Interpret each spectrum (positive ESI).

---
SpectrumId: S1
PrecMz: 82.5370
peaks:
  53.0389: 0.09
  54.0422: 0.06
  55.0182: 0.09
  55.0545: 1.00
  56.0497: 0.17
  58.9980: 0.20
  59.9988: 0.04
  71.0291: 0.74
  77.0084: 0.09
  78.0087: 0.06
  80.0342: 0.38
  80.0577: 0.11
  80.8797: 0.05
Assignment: Not annotated. RT 2.9 min.

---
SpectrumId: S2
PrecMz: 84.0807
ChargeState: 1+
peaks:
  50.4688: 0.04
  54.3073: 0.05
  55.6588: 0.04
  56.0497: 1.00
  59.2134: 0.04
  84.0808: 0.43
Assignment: The ion is C5H10N+. This scan alone may not settle the call. (p = 0.98). RT 2.9 min.
Peak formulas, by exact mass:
  56.0497 C3H6N+ (C2H4 lost)
  84.0808 C5H10N+ precursor
Chance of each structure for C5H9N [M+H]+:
  Pentanenitrile, CCCCC#N 9%
  2-Methylbutyronitrile, CCC(C)C#N 3%
  not listed 88%

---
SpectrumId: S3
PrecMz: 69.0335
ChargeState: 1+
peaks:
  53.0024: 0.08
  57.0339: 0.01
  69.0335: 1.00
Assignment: Best ion formula, uncertain: C4H5O+. This scan alone may not settle the call. (p = 0.80). RT 2.9 min.
Peak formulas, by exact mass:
  53.0024 C3HO+ (CH4 lost)
  69.0335 C4H5O+ precursor
Chance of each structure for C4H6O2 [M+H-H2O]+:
  Crotonic acid, CC=CC(=O)O 9%
  Methacrylic acid, C=C(C)C(=O)O 5%
  not listed 86%

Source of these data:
Organism or sample type: Homo sapiens
Material: cord serum
Method: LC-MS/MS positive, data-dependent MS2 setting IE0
Data set: Metabolomic Profiling of Biological Reference Materials using a Multi-Platform High Resolution Mass Spectrometric Approach
Keywords: Metabolomics, Biofluid
MassIVE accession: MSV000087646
